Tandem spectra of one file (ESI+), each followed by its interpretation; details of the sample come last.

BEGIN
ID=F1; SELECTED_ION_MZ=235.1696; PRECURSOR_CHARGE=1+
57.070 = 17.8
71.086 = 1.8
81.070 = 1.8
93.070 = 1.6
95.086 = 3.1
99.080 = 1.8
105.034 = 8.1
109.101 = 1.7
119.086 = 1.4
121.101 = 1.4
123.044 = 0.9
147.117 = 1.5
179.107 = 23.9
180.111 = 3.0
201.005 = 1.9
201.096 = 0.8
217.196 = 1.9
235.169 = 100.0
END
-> Likely 3,5-Ditert-butyl-4-hydroxybenzaldehyde, CC(C)(C)c1cc(C=O)cc(C(C)(C)C)c1O (C15H22O2, [M+H]+). Confidence 0.81. Elutes at 4.2 min.
Annotated peaks: 235.169 precursor; 179.107 C11H15O2+ (*c1cc(C=O)cc(C(C)(C)C)c1O); 147.117 C11H15+ loss of C4H8O2; 121.101 C9H13+; 119.086 C9H11+; 109.101 C8H13+; 105.034 C7H5O+ benzoyl; 99.080 C6H11O+; 95.086 C7H11+; 93.070 C7H9+; 81.070 C6H9+; 71.086 C5H11+; 57.070 C4H9+ (*C(C)(C)C)
Ranked candidates for C15H22O2 [M+H]+: 3,5-Ditert-butyl-4-hydroxybenzaldehyde, CC(C)(C)c1cc(C=O)cc(C(C)(C)C)c1O (81%); 3,5-Di-tert-butylsalicylaldehyde, CC(C)(C)c1cc(C=O)c(O)c(C(C)(C)C)c1 (6%); not listed (13%)

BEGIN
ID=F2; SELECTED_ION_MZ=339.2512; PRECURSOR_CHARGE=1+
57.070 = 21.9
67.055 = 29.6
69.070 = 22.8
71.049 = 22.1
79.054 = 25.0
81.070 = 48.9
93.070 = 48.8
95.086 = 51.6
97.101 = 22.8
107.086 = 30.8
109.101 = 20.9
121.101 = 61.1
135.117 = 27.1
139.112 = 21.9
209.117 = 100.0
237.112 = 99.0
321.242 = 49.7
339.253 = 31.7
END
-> C20H35O4+; most likely C20H34O4 as [M+H]+. No structure assigned. Confidence 0.86. Elutes at 4.2 min.
Annotated peaks: 339.253 precursor; 321.242 C20H33O3+ loss of H2O; 209.117 C12H17O3+; 139.112 C9H15O+; 135.117 C10H15+; 121.101 C9H13+; 109.101 C8H13+; 107.086 C8H11+; 97.101 C7H13+; 95.086 C7H11+; 93.070 C7H9+; 81.070 C6H9+; 79.054 C6H7+; 71.049 C4H7O+; 69.070 C5H9+; 67.055 C5H7+; 57.070 C4H9+

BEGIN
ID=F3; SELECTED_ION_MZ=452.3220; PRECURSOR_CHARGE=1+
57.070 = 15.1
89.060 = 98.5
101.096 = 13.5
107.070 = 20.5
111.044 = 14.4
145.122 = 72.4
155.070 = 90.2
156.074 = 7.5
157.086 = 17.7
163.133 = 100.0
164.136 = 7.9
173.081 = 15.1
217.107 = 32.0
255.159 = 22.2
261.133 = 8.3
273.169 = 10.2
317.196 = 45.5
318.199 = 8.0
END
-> Likely Bis[2-(2-butoxyethoxy)ethyl] hexandioate, CCCCOCCOCCOC(=O)CCCCC(=O)OCCOCCOCCCC (C22H42O8, [M+NH4]+). Confidence 0.71. Elutes at 4.2 min.
Annotated peaks: 217.107 C10H17O5+; 173.081 C8H13O4+; 163.133 C8H19O3+ (*OCCOCCOCCCC); 157.086 C8H13O3+; 155.070 C8H11O3+; 145.122 C8H17O2+ (*CCOCCOCCCC); 111.044 C6H7O2+; 107.070 C4H11O3+; 101.096 C6H13O+ (*CCOCCCC); 89.060 C4H9O2+; 57.070 C4H9+ (*CCCC)
Ranked candidates for C22H42O8 [M+NH4]+: Bis[2-(2-butoxyethoxy)ethyl] hexandioate, CCCCOCCOCCOC(=O)CCCCC(=O)OCCOCCOCCCC (71%); bis[2-(2-butoxyethoxy)ethyl] 2-propylpropanedioate, CCCCOCCOCCOC(=O)C(CCC)C(=O)OCCOCCOCCCC (3%); not listed (26%)

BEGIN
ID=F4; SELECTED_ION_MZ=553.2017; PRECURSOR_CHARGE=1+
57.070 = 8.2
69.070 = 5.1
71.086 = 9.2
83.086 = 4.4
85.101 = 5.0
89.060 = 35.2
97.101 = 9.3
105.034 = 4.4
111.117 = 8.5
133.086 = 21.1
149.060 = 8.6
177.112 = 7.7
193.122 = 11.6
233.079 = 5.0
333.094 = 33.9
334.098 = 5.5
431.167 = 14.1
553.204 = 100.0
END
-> Best ion formula, uncertain: C28H34NaO10+. This scan alone may not settle the call. Confidence 0.59. Elutes at 4.3 min.
Annotated peaks: 553.204 precursor; 233.079 C11H14NaO4+; 193.122 C12H17O2+; 177.112 C8H17O4+; 149.060 C9H9O2+; 133.086 C6H13O3+; 111.117 C8H15+; 105.034 C7H5O+; 97.101 C7H13+; 89.060 C4H9O2+; 85.101 C6H13+; 83.086 C6H11+; 71.086 C5H11+; 69.070 C5H9+; 57.070 C4H9+

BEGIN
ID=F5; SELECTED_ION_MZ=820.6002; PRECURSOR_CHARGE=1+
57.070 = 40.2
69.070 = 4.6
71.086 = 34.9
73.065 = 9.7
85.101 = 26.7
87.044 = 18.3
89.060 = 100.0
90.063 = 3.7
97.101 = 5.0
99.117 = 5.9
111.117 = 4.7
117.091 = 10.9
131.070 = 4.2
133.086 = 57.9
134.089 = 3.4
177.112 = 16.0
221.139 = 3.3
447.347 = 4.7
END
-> C40H86NO15+; most likely C40H82O15 as [M+NH4]+. No structure assigned. Confidence 0.88. Elutes at 4.3 min.
Annotated peaks: 447.347 C28H47O4+; 177.112 C8H17O4+; 133.086 C6H13O3+; 131.070 C6H11O3+; 117.091 C6H13O2+; 111.117 C8H15+; 99.117 C7H15+; 97.101 C7H13+; 89.060 C4H9O2+; 87.044 C4H7O2+; 85.101 C6H13+; 73.065 C4H9O+; 71.086 C5H11+; 69.070 C5H9+; 57.070 C4H9+
Ranked candidates for C40H82O15 [M+NH4]+: CCCCCCCCCCCCOCCOCCOCCOCCOCCOCCOCCOCCOCCOCCOCCOCCOCCOCCO (42%); not listed (58%)

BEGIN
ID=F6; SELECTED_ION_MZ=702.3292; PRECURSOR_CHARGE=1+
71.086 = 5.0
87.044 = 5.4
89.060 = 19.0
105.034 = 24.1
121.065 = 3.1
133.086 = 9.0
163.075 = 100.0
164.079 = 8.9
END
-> Tentatively Di(propylene glycol) dibenzoate, CC(COCC(C)OC(=O)c1ccccc1)OC(=O)c1ccccc1 (C20H22O5, [2M+NH4]+). This ion alone may not settle the call. Confidence 0.56. Elutes at 4.3 min.
Annotated peaks: 163.075 C10H11O2+; 105.034 C7H5O+; 87.044 C4H7O2+; 71.086 C5H11+

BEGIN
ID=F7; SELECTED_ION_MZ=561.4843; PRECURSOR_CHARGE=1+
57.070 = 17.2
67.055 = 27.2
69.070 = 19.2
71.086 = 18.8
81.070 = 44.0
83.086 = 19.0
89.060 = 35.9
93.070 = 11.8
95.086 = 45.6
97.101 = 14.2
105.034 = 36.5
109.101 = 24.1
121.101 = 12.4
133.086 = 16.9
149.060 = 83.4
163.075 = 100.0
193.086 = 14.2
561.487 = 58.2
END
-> Composition C36H65O4+; not identified further. This scan alone may not settle the call. Confidence 0.93. Elutes at 4.4 min.
Annotated peaks: 561.487 precursor; 193.086 C11H13O3+; 163.075 C10H11O2+; 149.060 C9H9O2+; 121.101 C9H13+; 109.101 C8H13+; 105.034 C7H5O+; 97.101 C7H13+; 95.086 C7H11+; 93.070 C7H9+; 83.086 C6H11+; 81.070 C6H9+; 71.086 C5H11+; 69.070 C5H9+; 67.055 C5H7+; 57.070 C4H9+
Ranked candidates for C36H66O5 [M+H-H2O]+: CCCCCCC(O)CC=CCCCCCCCC(=O)OC(=O)CCCCCCCC=CCC(O)CCCCCC (3%); CCCCCC=CCC(CCCCCCCCC(=O)O)OC(CC=CCCCCC)CCCCCCCCC(=O)O (3%); CCCCCCC(CC=CCCCCCCCC(=O)O)OC(CC=CCCCCCCCC(=O)O)CCCCCC (3%); CCCCCCC(O)CC=CCCCCCCCC(=O)OC(CC=CCCCCCCCC(=O)O)CCCCCC (3%); not listed (88%)

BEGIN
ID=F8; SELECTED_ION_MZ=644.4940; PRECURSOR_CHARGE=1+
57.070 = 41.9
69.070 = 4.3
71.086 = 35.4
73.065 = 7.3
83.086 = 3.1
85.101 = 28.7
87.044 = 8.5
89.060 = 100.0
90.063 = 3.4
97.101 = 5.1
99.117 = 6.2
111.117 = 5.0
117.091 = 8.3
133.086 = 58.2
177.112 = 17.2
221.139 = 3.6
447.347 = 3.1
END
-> [M+NH4]+ of C32H66O11; a weak lead is CCCCCCCCCCCCOCCOCCOCCOCCOCCOCCOCCOCCOCCOCCO or something close to it. Confidence 0.54. Elutes at 4.4 min.
Annotated peaks: 177.112 C8H17O4+; 133.086 C6H13O3+; 117.091 C6H13O2+; 111.117 C8H15+; 99.117 C7H15+; 97.101 C7H13+; 89.060 C4H9O2+; 87.044 C4H7O2+; 85.101 C6H13+; 73.065 C4H9O+; 71.086 C5H11+; 69.070 C5H9+; 57.070 C4H9+
Ranked candidates for C32H66O11 [M+NH4]+: CCCCCCCCCCCCOCCOCCOCCOCCOCCOCCOCCOCCOCCOCCO (54%); not listed (46%)

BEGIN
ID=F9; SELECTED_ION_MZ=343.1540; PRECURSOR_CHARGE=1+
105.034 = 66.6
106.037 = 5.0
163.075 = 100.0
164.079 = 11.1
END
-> Tentatively Di(propylene glycol) dibenzoate, CC(COCC(C)OC(=O)c1ccccc1)OC(=O)c1ccccc1 (C20H22O5, [M+H]+). Confidence 0.61. Elutes at 4.4 min.
Annotated peaks: 163.075 C10H11O2+; 105.034 C7H5O+
Ranked candidates for C20H22O5 [M+H]+: Di(propylene glycol) dibenzoate, CC(COCC(C)OC(=O)c1ccccc1)OC(=O)c1ccccc1 (61%); 2-(2-benzoyloxypropoxy)propyl benzoate, CC(COC(=O)c1ccccc1)OCC(C)OC(=O)c1ccccc1 (11%); 3-(3-benzoyloxypropoxy)propyl benzoate, O=C(OCCCOCCCOC(=O)c1ccccc1)c1ccccc1 (10%); 2-(1-benzoyloxypropan-2-yloxy)propyl benzoate, CC(COC(=O)c1ccccc1)OC(C)COC(=O)c1ccccc1 (9%); not listed (9%)

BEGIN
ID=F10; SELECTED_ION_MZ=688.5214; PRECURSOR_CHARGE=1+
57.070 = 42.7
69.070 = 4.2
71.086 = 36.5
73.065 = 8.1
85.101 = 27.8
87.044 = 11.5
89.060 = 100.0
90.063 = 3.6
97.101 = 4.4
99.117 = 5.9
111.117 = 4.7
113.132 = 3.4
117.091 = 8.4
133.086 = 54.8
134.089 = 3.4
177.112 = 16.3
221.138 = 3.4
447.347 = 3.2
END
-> [M+NH4]+ of C34H70O12; a weak lead is CCCCCCCCCCCCOCCOCCOCCOCCOCCOCCOCCOCCOCCOCCOCCO or something close to it. Confidence 0.57. Elutes at 4.4 min.
Annotated peaks: 177.112 C8H17O4+; 133.086 C6H13O3+; 117.091 C6H13O2+; 111.117 C8H15+; 99.117 C7H15+; 97.101 C7H13+; 89.060 C4H9O2+; 87.044 C4H7O2+; 85.101 C6H13+; 73.065 C4H9O+; 71.086 C5H11+; 69.070 C5H9+; 57.070 C4H9+
Ranked candidates for C34H70O12 [M+NH4]+: CCCCCCCCCCCCOCCOCCOCCOCCOCCOCCOCCOCCOCCOCCOCCO (57%); not listed (43%)

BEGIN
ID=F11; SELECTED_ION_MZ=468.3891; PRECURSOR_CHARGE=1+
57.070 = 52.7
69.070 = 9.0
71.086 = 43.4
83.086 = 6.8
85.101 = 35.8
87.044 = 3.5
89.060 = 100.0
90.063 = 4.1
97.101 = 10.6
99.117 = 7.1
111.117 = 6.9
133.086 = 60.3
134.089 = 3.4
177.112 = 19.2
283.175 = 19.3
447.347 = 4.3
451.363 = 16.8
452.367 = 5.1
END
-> [M+NH4]+ of C24H50O7; a weak lead is Hexaethylene glycol monododecyl ether, CCCCCCCCCCCCOCCOCCOCCOCCOCCOCCO or something close to it. Confidence 0.57. Elutes at 4.4 min.
Annotated peaks: 451.363 C24H51O7+ loss of NH3; 283.175 C12H27O7+; 111.117 C8H15+; 99.117 C7H15+; 97.101 C7H13+; 85.101 C6H13+; 83.086 C6H11+; 71.086 C5H11+; 69.070 C5H9+; 57.070 C4H9+
Ranked candidates for C24H50O7 [M+NH4]+: Hexaethylene glycol monododecyl ether, CCCCCCCCCCCCOCCOCCOCCOCCOCCOCCO (57%); not listed (43%)

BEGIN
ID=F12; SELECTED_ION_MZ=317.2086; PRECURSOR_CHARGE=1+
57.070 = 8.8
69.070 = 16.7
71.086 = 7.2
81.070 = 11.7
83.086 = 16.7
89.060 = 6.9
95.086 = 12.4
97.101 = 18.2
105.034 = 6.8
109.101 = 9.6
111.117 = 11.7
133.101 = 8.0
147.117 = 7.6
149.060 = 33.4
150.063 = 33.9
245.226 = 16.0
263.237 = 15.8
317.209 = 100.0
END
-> Best ion formula, uncertain: C18H30NaO3+. This ion alone may not settle the call. Confidence 0.90. Elutes at 4.4 min.
Annotated peaks: 317.209 precursor; 149.060 C9H9O2+; 147.117 C11H15+; 133.101 C10H13+; 111.117 C8H15+; 109.101 C8H13+; 105.034 C7H5O+; 97.101 C7H13+; 95.086 C7H11+; 83.086 C6H11+; 81.070 C6H9+; 71.086 C5H11+; 69.070 C5H9+; 57.070 C4H9+

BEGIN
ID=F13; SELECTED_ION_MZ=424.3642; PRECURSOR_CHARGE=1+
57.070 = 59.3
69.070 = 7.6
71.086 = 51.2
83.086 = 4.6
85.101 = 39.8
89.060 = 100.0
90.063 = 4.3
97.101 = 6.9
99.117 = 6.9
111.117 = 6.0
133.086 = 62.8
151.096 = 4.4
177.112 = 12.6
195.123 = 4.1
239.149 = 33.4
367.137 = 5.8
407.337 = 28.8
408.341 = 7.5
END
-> [M+NH4]+ of C22H46O6; a weak lead is Laureth-5, CCCCCCCCCCCCOCCOCCOCCOCCOCCO or something close to it. Confidence 0.68. Elutes at 4.4 min.
Annotated peaks: 407.337 C22H47O6+ loss of NH3; 239.149 C10H23O6+; 195.123 C8H19O5+; 151.096 C6H15O4+; 111.117 C8H15+; 99.117 C7H15+; 97.101 C7H13+; 85.101 C6H13+; 83.086 C6H11+; 71.086 C5H11+; 69.070 C5H9+; 57.070 C4H9+
Ranked candidates for C22H46O6 [M+NH4]+: Laureth-5, CCCCCCCCCCCCOCCOCCOCCOCCOCCO (68%); CCCCCC(C)CCCCCOCCOCCOCCOCCOCCO (7%); CCCCCCCCC(C)CCOCCOCCOCCOCCOCCO (6%); CCCCCCC(C)CCCCOCCOCCOCCOCCOCCO (3%); not listed (16%)

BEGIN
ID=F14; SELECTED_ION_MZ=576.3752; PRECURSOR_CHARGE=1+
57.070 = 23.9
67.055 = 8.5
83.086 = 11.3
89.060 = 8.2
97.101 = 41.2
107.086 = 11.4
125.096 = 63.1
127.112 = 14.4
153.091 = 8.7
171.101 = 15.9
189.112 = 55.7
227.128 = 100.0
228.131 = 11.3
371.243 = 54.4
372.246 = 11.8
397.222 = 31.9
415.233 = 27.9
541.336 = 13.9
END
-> Best ion formula, uncertain: C29H54NO10+. Elutes at 4.4 min.
Annotated peaks: 541.336 C29H49O9+ loss of H2O + NH3; 415.233 C21H35O8+; 371.243 C20H35O6+; 227.128 C12H19O4+; 189.112 C9H17O4+; 171.101 C9H15O3+; 153.091 C9H13O2+; 127.112 C8H15O+; 125.096 C8H13O+; 107.086 C8H11+; 97.101 C7H13+; 89.060 C4H9O2+; 83.086 C6H11+; 67.055 C5H7+; 57.070 C4H9+

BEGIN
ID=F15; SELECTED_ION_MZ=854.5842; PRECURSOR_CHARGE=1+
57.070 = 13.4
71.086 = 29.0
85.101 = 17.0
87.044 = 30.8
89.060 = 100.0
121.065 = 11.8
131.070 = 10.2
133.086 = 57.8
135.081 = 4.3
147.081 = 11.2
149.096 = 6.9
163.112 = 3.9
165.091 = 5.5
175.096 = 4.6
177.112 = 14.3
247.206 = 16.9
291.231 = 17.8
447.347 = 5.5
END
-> [M+NH4]+ of C43H80O15; a weak lead is CCCCCCCCCc1ccc(OCCOCCOCCOCCOCCOCCOCCOCCOCCOCCOCCOCCOCCOCCO)cc1 or something close to it. Class: Phenol ethers. Confidence 0.52. Elutes at 4.4 min.
Annotated peaks: 447.347 C28H47O4+; 291.231 C19H31O2+; 247.206 C17H27O+; 177.112 C8H17O4+; 175.096 C8H15O4+; 165.091 C10H13O2+; 149.096 C10H13O+; 147.081 C10H11O+; 135.081 C9H11O+; 133.086 C6H13O3+; 131.070 C6H11O3+; 121.065 C8H9O+; 89.060 C4H9O2+; 87.044 C4H7O2+; 85.101 C6H13+; 71.086 C5H11+; 57.070 C4H9+
Ranked candidates for C43H80O15 [M+NH4]+: CCCCCCCCCc1ccc(OCCOCCOCCOCCOCCOCCOCCOCCOCCOCCOCCOCCOCCOCCO)cc1 (33%); CCC(C)CCC(CC)c1ccc(OCCOCCOCCOCCOCCOCCOCCOCCOCCOCCOCCOCCOCCOCCO)cc1 (6%); CCCCCCC(C)(C)c1ccc(OCCOCCOCCOCCOCCOCCOCCOCCOCCOCCOCCOCCOCCOCCO)cc1 (4%); not listed (57%)

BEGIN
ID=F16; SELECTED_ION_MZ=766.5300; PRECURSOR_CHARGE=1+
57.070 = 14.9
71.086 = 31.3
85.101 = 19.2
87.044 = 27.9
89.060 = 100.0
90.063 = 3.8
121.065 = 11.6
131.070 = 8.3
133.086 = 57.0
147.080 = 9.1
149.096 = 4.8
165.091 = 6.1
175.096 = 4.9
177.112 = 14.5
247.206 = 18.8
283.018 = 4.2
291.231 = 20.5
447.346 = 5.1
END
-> [M+NH4]+ of C39H72O13; a weak lead is CCCCCCCCCc1ccc(OCCOCCOCCOCCOCCOCCOCCOCCOCCOCCOCCOCCO)cc1 or something close to it. Confidence 0.53. Elutes at 4.4 min.
Annotated peaks: 291.231 C19H31O2+; 247.206 C17H27O+; 177.112 C8H17O4+; 175.096 C8H15O4+; 165.091 C10H13O2+; 149.096 C10H13O+; 147.080 C10H11O+; 133.086 C6H13O3+; 131.070 C6H11O3+; 121.065 C8H9O+; 89.060 C4H9O2+; 87.044 C4H7O2+; 85.101 C6H13+; 71.086 C5H11+; 57.070 C4H9+
Ranked candidates for C39H72O13 [M+NH4]+: CCCCCCCCCc1ccc(OCCOCCOCCOCCOCCOCCOCCOCCOCCOCCOCCOCCO)cc1 (34%); CCCCCCC(C)(C)c1ccc(OCCOCCOCCOCCOCCOCCOCCOCCOCCOCCOCCOCCO)cc1 (10%); CCC(C)CCC(CC)c1ccc(OCCOCCOCCOCCOCCOCCOCCOCCOCCOCCOCCOCCO)cc1 (6%); CCCCC(CCCC)c1ccc(OCCOCCOCCOCCOCCOCCOCCOCCOCCOCCOCCOCCO)cc1 (3%); not listed (47%)

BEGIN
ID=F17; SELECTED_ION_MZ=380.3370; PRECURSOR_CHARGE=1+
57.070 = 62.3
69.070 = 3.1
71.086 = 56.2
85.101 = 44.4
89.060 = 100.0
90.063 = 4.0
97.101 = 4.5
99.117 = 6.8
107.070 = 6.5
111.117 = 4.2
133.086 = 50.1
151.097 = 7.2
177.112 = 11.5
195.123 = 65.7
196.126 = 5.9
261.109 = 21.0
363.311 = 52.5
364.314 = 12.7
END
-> [M+NH4]+ of C20H42O5; probably 3,6,9,12-Tetraoxatetracosan-1-ol, CCCCCCCCCCCCOCCOCCOCCOCCO or a near isomer. Confidence 0.78. Elutes at 4.4 min.
Annotated peaks: 363.311 C20H43O5+ loss of NH3; 195.123 C8H19O5+; 151.097 C6H15O4+; 111.117 C8H15+; 107.070 C4H11O3+; 99.117 C7H15+; 97.101 C7H13+; 85.101 C6H13+; 71.086 C5H11+; 57.070 C4H9+
Ranked candidates for C20H42O5 [M+NH4]+: 3,6,9,12-Tetraoxatetracosan-1-ol, CCCCCCCCCCCCOCCOCCOCCOCCO (78%); 2-[2-[2-[2-(5-methylundecoxy)ethoxy]ethoxy]ethoxy]ethanol, CCCCCCC(C)CCCCOCCOCCOCCOCCO (5%); not listed (17%)

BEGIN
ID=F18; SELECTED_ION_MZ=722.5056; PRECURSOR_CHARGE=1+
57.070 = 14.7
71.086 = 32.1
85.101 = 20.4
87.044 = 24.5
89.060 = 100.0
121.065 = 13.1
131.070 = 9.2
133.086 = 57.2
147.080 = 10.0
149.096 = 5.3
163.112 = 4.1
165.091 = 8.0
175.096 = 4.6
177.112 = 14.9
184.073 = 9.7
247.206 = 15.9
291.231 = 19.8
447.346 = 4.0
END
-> [M+NH4]+ of C37H68O12; a weak lead is CCCCCCCCCc1ccc(OCCOCCOCCOCCOCCOCCOCCOCCOCCOCCOCCO)cc1 or something close to it. Confidence 0.52. Elutes at 4.4 min.
Annotated peaks: 291.231 C19H31O2+; 247.206 C17H27O+; 177.112 C8H17O4+; 175.096 C8H15O4+; 165.091 C10H13O2+; 163.112 C11H15O+; 149.096 C10H13O+; 147.080 C10H11O+; 133.086 C6H13O3+; 131.070 C6H11O3+; 121.065 C8H9O+; 89.060 C4H9O2+; 87.044 C4H7O2+; 85.101 C6H13+; 71.086 C5H11+; 57.070 C4H9+
Ranked candidates for C37H68O12 [M+NH4]+: CCCCCCCCCc1ccc(OCCOCCOCCOCCOCCOCCOCCOCCOCCOCCOCCO)cc1 (37%); CCCCCCC(C)(C)c1ccc(OCCOCCOCCOCCOCCOCCOCCOCCOCCOCCOCCO)cc1 (11%); CCC(C)CCC(CC)c1ccc(OCCOCCOCCOCCOCCOCCOCCOCCOCCOCCOCCO)cc1 (6%); not listed (46%)

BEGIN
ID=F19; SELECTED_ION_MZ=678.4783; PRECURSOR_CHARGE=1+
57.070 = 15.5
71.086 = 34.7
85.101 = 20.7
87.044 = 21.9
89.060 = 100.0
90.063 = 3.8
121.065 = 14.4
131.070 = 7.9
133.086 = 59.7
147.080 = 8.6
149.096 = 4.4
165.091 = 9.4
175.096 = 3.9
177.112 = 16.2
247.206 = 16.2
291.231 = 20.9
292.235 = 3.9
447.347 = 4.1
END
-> [M+NH4]+ of C35H64O11; a weak lead is CC(C)CCCCCCc1ccc(OCCOCCOCCOCCOCCOCCOCCOCCOCCOCCO)cc1 or something close to it. Class: Phenol ethers. Confidence 0.52. Elutes at 4.5 min.
Annotated peaks: 291.231 C19H31O2+; 247.206 C17H27O+; 177.112 C8H17O4+; 165.091 C10H13O2+; 149.096 C10H13O+; 147.080 C10H11O+; 133.086 C6H13O3+; 131.070 C6H11O3+; 121.065 C8H9O+; 89.060 C4H9O2+; 87.044 C4H7O2+; 85.101 C6H13+; 71.086 C5H11+; 57.070 C4H9+
Ranked candidates for C35H64O11 [M+NH4]+: CCCCCCCCCc1ccc(OCCOCCOCCOCCOCCOCCOCCOCCOCCOCCO)cc1 (29%); CCCCCCC(C)(C)c1ccc(OCCOCCOCCOCCOCCOCCOCCOCCOCCOCCO)cc1 (14%); CC(C)C(C)CC(C)(C)c1ccc(OCCOCCOCCOCCOCCOCCOCCOCCOCCOCCO)cc1 (6%); CC(C)CCCCCCc1ccc(OCCOCCOCCOCCOCCOCCOCCOCCOCCOCCO)cc1 (3%); not listed (48%)

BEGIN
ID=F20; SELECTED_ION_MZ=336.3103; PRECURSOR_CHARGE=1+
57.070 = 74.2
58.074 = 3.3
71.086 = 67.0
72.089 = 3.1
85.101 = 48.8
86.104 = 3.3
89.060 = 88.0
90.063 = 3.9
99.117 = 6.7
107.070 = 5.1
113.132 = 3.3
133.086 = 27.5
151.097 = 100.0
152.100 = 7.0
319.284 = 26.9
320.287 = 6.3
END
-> [M+NH4]+ of C18H38O4; probably Triethylene Glycol Monododecyl Ether, CCCCCCCCCCCCOCCOCCOCCO or a near isomer. Class: Organooxygen compounds. Confidence 0.79. Elutes at 4.5 min.
Annotated peaks: 319.284 C18H39O4+ loss of NH3; 151.097 C6H15O4+; 107.070 C4H11O3+; 99.117 C7H15+; 85.101 C6H13+; 71.086 C5H11+; 57.070 C4H9+
Ranked candidates for C18H38O4 [M+NH4]+: Triethylene Glycol Monododecyl Ether, CCCCCCCCCCCCOCCOCCOCCO (79%); 2-[2-[2-(10-methylundecoxy)ethoxy]ethoxy]ethanol, CC(C)CCCCCCCCCOCCOCCOCCO (3%); not listed (18%)

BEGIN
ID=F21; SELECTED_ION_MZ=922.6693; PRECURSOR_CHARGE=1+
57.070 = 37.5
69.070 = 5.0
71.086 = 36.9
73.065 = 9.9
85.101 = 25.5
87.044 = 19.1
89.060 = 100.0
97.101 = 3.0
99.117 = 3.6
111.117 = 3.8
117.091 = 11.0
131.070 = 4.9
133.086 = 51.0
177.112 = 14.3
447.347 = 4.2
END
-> [M+NH4]+ of C45H92O17; a weak lead is CCCCCCCCCCCCCOCCOCCOCCOCCOCCOCCOCCOCCOCCOCCOCCOCCOCCOCCOCCOCCO or something close to it. Confidence 0.51. Elutes at 4.5 min.
Annotated peaks: 447.347 C28H47O4+; 177.112 C8H17O4+; 133.086 C6H13O3+; 131.070 C6H11O3+; 117.091 C6H13O2+; 89.060 C4H9O2+; 87.044 C4H7O2+; 85.101 C6H13+; 73.065 C4H9O+; 71.086 C5H11+; 69.070 C5H9+; 57.070 C4H9+
Ranked candidates for C45H92O17 [M+NH4]+: CCCCCCCCCCCCCOCCOCCOCCOCCOCCOCCOCCOCCOCCOCCOCCOCCOCCOCCOCCOCCO (33%); CC(C)CCCCCCCCCCOCCOCCOCCOCCOCCOCCOCCOCCOCCOCCOCCOCCOCCOCCOCCOCCO (9%); not listed (58%)

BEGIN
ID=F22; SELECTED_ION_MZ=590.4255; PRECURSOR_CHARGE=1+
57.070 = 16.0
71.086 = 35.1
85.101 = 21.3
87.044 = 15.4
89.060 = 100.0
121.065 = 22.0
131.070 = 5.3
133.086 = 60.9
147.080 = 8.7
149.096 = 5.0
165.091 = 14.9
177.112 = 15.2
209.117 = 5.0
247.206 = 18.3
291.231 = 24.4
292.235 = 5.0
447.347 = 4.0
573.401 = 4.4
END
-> [M+NH4]+ of C31H56O9; a weak lead is CCCCCCCCCc1ccc(OCCOCCOCCOCCOCCOCCOCCOCCO)cc1 or something close to it. Confidence 0.53. Elutes at 4.5 min.
Annotated peaks: 573.401 C31H57O9+ loss of NH3; 291.231 C19H31O2+; 247.206 C17H27O+; 209.117 C12H17O3+; 165.091 C10H13O2+; 149.096 C10H13O+; 147.080 C10H11O+; 131.070 C6H11O3+; 121.065 C8H9O+; 87.044 C4H7O2+; 85.101 C6H13+; 71.086 C5H11+; 57.070 C4H9+
Ranked candidates for C31H56O9 [M+NH4]+: CCCCCCCCCc1ccc(OCCOCCOCCOCCOCCOCCOCCOCCO)cc1 (42%); CCCCCCC(C)(C)c1ccc(OCCOCCOCCOCCOCCOCCOCCOCCO)cc1 (7%); CCC(C)CCC(CC)c1ccc(OCCOCCOCCOCCOCCOCCOCCOCCO)cc1 (3%); not listed (48%)

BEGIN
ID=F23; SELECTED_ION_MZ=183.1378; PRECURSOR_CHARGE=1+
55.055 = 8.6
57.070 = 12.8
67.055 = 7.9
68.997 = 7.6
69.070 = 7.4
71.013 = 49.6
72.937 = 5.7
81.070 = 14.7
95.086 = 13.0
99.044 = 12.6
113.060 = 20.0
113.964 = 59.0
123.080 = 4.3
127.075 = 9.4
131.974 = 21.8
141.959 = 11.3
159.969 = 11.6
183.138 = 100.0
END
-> C11H19O2+; most likely C11H18O2 as [M+H]+. No structure assigned. Confidence 0.95. Elutes at 4.5 min.
Annotated peaks: 183.138 precursor; 127.075 C7H11O2+ loss of C4H8; 123.080 C8H11O+ loss of C3H8O; 113.060 C6H9O2+ loss of C5H10; 99.044 C5H7O2+ loss of C6H12; 95.086 C7H11+ loss of C4H8O2; 81.070 C6H9+; 71.013 C3H3O2+; 69.070 C5H9+; 68.997 C3HO2+; 67.055 C5H7+; 57.070 C4H9+; 55.055 C4H7+

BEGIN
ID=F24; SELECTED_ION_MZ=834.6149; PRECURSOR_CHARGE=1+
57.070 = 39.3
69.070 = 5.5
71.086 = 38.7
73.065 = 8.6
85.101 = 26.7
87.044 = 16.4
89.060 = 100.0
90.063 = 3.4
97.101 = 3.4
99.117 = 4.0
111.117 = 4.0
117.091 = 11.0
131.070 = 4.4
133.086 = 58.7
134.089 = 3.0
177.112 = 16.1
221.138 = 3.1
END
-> C41H88NO15+; most likely C41H84O15 as [M+NH4]+. No structure assigned. Confidence 0.83. Elutes at 4.5 min.
Annotated peaks: 177.112 C8H17O4+; 133.086 C6H13O3+; 131.070 C6H11O3+; 117.091 C6H13O2+; 111.117 C8H15+; 99.117 C7H15+; 89.060 C4H9O2+; 87.044 C4H7O2+; 85.101 C6H13+; 73.065 C4H9O+; 71.086 C5H11+; 69.070 C5H9+; 57.070 C4H9+
Ranked candidates for C41H84O15 [M+NH4]+: CCCCCCCCCCCCCOCCOCCOCCOCCOCCOCCOCCOCCOCCOCCOCCOCCOCCOCCO (28%); CC(C)CCCCCCCCCCOCCOCCOCCOCCOCCOCCOCCOCCOCCOCCOCCOCCOCCOCCO (6%); not listed (66%)

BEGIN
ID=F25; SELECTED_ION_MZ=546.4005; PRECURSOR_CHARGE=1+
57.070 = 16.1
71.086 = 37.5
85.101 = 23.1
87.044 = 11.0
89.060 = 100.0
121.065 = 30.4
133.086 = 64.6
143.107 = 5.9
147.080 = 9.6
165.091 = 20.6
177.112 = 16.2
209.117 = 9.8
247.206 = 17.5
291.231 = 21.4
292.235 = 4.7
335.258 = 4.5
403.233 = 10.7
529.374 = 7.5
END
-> [M+NH4]+ of C29H52O8; a weak lead is CCCCCCCCCc1ccc(OCCOCCOCCOCCOCCOCCOCCO)cc1 or something close to it. Class: Benzene and substituted derivatives. Confidence 0.52. Elutes at 4.5 min.
Annotated peaks: 529.374 C29H53O8+ loss of NH3; 403.233 C20H35O8+; 291.231 C19H31O2+; 247.206 C17H27O+; 209.117 C12H17O3+; 165.091 C10H13O2+; 147.080 C10H11O+; 143.107 C8H15O2+; 121.065 C8H9O+; 87.044 C4H7O2+; 85.101 C6H13+; 71.086 C5H11+; 57.070 C4H9+
Ranked candidates for C29H52O8 [M+NH4]+: CCCCCCCCCc1ccc(OCCOCCOCCOCCOCCOCCOCCO)cc1 (22%); CCCCCCC(C)(C)c1ccc(OCCOCCOCCOCCOCCOCCOCCO)cc1 (18%); not listed (60%)

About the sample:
Species: Homo sapiens
MS platform: Q Exactive
Time: day 3
Material: oral cavity swab
Method: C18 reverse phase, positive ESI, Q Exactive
Extract: ethanol-water (9:1)
